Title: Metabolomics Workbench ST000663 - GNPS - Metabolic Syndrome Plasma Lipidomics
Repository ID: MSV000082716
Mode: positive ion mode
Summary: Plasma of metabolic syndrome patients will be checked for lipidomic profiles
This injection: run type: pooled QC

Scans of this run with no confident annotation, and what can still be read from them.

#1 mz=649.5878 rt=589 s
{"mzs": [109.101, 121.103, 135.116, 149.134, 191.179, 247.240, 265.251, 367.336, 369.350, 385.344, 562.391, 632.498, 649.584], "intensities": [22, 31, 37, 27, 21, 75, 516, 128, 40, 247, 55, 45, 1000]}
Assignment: Ranked ion formulas (unconfirmed): C45H77O2+, score 0.78. If right, neutral C45H76O2, [M+H]+. Under C45H77O2+: fragment formulas: 385.344 C27H45O+, 369.350 C27H45+, 367.336 C27H43+, 265.251 C18H33O+, 247.240 C18H31+, 191.179 C14H23+, 149.134 C11H17+, 135.116 C10H15+, 109.101 C8H13+. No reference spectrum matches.

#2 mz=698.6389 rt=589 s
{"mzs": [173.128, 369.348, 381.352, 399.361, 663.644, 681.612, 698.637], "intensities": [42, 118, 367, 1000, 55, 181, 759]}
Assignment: Neutral losses: NH3 to 681.612. Ranked ion formulas (unconfirmed): C41H84N3O5+, score 0.51. If right, neutral C41H80N2O5, [M+NH4]+. Under C41H84N3O5+: fragment formulas: 681.612 C41H81N2O5+, 399.361 C23H47N2O3+, 381.352 C28H45+, 173.128 C8H17N2O2+. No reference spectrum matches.

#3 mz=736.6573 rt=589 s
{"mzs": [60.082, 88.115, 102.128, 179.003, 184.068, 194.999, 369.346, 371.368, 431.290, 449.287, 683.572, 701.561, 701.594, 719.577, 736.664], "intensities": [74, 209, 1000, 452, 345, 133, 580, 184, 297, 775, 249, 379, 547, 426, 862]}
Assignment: Small ions: 102.128 C6H16N+, 60.082 C3H10N+. No confident formula. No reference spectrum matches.

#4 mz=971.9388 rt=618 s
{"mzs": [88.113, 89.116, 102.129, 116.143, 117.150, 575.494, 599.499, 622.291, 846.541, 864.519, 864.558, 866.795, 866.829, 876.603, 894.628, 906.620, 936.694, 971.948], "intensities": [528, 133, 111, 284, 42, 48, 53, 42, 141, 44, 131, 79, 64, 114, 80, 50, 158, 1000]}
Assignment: Small ions: 116.143 C7H18N+, 102.129 C6H16N+. No confident formula. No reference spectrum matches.

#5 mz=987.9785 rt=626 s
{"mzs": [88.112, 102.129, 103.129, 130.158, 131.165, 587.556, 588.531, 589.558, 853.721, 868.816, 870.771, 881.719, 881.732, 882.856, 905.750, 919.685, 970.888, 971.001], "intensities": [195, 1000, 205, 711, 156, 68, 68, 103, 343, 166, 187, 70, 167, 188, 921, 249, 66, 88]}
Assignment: Small ions: 130.158 C8H20N+, 102.129 C6H16N+, 88.112 C5H14N+. No confident formula. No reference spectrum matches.

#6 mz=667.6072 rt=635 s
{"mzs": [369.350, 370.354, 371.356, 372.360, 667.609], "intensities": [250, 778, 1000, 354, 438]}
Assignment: Ranked ion formulas (unconfirmed): C44H79N2O2+, score 0.10. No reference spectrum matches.

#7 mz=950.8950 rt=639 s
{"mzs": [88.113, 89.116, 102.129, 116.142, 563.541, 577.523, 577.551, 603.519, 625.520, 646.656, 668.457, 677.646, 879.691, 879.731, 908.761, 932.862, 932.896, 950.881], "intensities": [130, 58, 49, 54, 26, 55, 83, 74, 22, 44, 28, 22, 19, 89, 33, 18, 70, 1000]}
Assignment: Small ions: 116.142 C7H18N+, 88.113 C5H14N+. No confident formula. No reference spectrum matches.

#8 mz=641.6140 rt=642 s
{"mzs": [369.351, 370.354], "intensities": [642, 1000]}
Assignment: Ranked ion formulas (unconfirmed): C39H81N2O4+, score 0.35. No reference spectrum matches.

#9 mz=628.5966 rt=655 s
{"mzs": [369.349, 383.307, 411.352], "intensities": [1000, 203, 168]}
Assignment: Tentatively CCCCCCCCCCCCCCC(=O)OC1CCC2(C)C(=CCC3C2CCC2(C)C(C(C)CCCC(C)C)CCC32)C1 or a related isomer (C42H74O2, [M+NH4]+). Class: Steroids and steroid derivatives. Confidence 0.52.
Fragment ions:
369.349: C27H45+
Structure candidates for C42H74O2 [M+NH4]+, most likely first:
CCCCCCCCCCCCCCC(=O)OC1CCC2(C)C(=CCC3C2CCC2(C)C(C(C)CCCC(C)C)CCC32)C1: 0.52
other: 0.48

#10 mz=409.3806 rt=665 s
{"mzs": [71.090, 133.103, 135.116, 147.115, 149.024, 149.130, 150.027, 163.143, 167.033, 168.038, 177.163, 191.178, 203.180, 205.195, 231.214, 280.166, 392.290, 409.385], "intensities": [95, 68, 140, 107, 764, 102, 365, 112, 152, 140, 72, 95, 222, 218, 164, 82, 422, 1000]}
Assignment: Small ions: 163.143 C7H19N2O2+. No confident formula. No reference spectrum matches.

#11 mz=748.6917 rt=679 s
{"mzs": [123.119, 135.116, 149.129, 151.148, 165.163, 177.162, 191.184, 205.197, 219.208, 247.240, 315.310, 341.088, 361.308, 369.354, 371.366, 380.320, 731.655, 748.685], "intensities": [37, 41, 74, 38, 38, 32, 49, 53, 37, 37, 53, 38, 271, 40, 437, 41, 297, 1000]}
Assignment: Small ions: 151.148 C11H19+. No confident formula. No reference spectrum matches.

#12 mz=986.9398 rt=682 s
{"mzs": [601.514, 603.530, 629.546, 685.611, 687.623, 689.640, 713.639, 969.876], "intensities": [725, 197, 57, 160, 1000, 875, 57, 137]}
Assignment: Tentative composition C64H124NO5+. Another ion of the same compound would help confirm this. Confidence 0.57.
Fragment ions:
689.640: C45H85O4+
687.623: C45H83O4+
603.530: C39H71O4+

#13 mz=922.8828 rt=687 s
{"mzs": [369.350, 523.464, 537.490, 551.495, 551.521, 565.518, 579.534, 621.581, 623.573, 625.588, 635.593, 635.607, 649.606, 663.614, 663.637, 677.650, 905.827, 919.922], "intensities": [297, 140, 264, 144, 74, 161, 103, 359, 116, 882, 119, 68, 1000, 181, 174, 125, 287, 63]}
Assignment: Tentative composition C58H116NO6+. A better scan would help confirm this.

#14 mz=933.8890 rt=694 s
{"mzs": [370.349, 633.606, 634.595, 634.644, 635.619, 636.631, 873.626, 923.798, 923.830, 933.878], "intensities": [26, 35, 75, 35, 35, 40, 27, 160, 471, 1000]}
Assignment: Tentative composition C59H117N2O5+. Another ion of the same compound would help confirm this.

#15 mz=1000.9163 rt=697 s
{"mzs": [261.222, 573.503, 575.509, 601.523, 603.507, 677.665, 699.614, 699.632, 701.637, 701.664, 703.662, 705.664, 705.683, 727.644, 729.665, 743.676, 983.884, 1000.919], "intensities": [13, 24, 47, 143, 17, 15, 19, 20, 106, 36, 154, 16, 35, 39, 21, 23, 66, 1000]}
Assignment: Tentative composition C64H122NO6+. Class: Glycerolipids. Confidence 0.88.
Fragment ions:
1000.919: C64H122NO6+ precursor
703.662: C46H87O4+
701.664: C43H89O6+
699.632: C46H83O4+
601.523: C39H69O4+
261.222: C18H29O+

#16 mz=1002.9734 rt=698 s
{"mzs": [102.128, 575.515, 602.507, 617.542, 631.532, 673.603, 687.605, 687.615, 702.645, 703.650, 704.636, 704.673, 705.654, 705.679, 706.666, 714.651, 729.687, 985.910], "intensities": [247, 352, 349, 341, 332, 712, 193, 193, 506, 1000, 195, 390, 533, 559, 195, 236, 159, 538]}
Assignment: Tentative composition C65H128NO5+.

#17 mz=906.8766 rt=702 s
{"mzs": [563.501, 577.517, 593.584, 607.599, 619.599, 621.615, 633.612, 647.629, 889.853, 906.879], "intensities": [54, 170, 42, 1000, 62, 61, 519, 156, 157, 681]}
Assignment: Tentative composition C58H116NO5+.
Fragment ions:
906.879: C58H116NO5+ precursor
889.853: C58H113O5+ (NH3 lost)
647.629: C43H83O3+
633.612: C42H81O3+
621.615: C41H81O3+
619.599: C41H79O3+
607.599: C40H79O3+
593.584: C39H77O3+

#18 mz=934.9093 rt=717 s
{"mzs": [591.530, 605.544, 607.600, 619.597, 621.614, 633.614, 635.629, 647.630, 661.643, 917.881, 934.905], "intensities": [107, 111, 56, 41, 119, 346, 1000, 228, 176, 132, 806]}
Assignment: No confident formula. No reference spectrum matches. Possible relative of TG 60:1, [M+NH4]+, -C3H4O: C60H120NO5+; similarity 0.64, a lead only.

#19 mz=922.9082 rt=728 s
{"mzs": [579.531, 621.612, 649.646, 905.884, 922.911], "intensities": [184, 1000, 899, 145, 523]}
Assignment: Ion formula C59H120NO5+; adduct and structure open.

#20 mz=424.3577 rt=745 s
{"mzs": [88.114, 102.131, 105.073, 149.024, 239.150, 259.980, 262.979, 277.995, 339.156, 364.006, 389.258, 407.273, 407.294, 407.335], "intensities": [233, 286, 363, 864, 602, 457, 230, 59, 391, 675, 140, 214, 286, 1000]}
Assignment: Tentative composition C22H50NO6+. The call may need more than this one scan.

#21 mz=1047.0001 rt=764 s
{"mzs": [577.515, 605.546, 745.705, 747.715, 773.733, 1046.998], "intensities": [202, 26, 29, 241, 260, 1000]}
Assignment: Tentative composition C67H132NO6+. Confidence 0.81.
Fragment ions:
1046.998: C67H132NO6+ precursor
773.733: C51H97O4+
745.705: C49H93O4+
605.546: C39H73O4+
577.515: C37H69O4+

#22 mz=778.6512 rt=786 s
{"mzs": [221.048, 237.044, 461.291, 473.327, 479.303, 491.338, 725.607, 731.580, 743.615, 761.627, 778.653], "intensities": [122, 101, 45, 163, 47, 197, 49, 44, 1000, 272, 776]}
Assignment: Neutral losses: NH3 to 761.627, H2O + NH3 to 743.615. No confident formula. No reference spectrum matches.

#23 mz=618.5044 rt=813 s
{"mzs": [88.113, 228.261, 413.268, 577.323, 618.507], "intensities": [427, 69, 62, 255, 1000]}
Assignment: Tentative composition C38H68NO5+. Confidence 0.52.
Fragment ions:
618.507: C38H68NO5+ precursor
88.113: C5H14N+
Structure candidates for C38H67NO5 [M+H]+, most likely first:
CCC=CCC=CCC=CCCCCCC(=O)OC(CCCCCCCCCCC)CCCCCCCC(=O)NCC(=O)O: 0.19
CCC=CCC=CCC=CCCCCCCCCCC(=O)OC(CCCCCCCC)CCCCCCC(=O)NCC(=O)O: 0.04
CCC=CCC=CCC=CCCCCCCCC(=O)OC(CCCCCCCCC)CCCCCCCC(=O)NCC(=O)O: 0.04
other: 0.73

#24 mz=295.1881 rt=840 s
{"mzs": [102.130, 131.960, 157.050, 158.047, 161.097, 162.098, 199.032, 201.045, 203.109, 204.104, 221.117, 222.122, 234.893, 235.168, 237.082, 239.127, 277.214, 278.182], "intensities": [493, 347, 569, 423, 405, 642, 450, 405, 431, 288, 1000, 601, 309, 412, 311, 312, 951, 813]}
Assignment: Tentative composition C17H27O4+.

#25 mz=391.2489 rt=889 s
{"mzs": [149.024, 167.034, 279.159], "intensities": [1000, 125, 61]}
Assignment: Ranked ion formulas (unconfirmed): C23H35O5+, score 0.23. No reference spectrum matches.
